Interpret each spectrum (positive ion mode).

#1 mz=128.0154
128.015 100 C5H6NOS+ precursor
110.004 40 C5H4NS+ (loss of H2O)
84.954 10
86.987 7
85.956 7
123.011 4
86.952 3
118.028 3
82.007 3
111.008 3
94.050 2
87.961 2
117.032 2
104.956 2
Interpretation: Best ion formula, uncertain: C5H6NOS+. Confidence 0.51. RT = 12 s

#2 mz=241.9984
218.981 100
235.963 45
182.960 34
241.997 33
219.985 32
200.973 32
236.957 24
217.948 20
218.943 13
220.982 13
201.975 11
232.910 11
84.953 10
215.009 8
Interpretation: Reads as inorganic or metal-containing ion. Confidence 0.80. RT = 13 s

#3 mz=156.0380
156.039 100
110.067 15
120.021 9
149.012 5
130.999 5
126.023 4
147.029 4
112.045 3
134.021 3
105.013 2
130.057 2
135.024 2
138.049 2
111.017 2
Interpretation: Neutral losses: CH3NO to 111.017. Fragments with one fitting formula: 111.017 C4H3N2O2+. No confident formula. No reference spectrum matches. RT = 14 s

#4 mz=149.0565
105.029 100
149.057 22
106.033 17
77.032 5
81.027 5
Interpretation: Best ion formula, uncertain: C7H10NaO2+. A better scan would help confirm this. Some main peaks are unassigned, so the spectrum may be mixed. RT = 1 s

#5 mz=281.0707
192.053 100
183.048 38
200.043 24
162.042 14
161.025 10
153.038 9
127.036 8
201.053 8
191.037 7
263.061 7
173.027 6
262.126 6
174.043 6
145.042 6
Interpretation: Probably not a sample metabolite as such: calcium adduct ion, CaC12H17O5+. Confidence 0.55. RT = 15 s

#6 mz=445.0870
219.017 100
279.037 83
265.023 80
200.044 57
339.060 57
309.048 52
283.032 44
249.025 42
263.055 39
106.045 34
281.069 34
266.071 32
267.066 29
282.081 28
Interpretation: Reads as metal adduct ion. A better scan would help confirm this. Confidence 0.84. RT = 15 s

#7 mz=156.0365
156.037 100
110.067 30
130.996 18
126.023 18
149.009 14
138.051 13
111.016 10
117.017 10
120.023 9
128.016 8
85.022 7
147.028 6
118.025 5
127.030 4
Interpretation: No confident formula. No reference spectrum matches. RT = 15 s

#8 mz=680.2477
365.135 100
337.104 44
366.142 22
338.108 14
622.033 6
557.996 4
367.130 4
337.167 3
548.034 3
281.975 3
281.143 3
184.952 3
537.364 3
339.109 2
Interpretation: Ranked ion formulas (unconfirmed): C39H38NO10+ 0.31. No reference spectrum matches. RT = 11 s

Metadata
Organism or sample type: Homo sapiens
Mass spectrometer: maXis
Material: skin
Clinical group: healthy
Data set: DrugMetabolism
Accession: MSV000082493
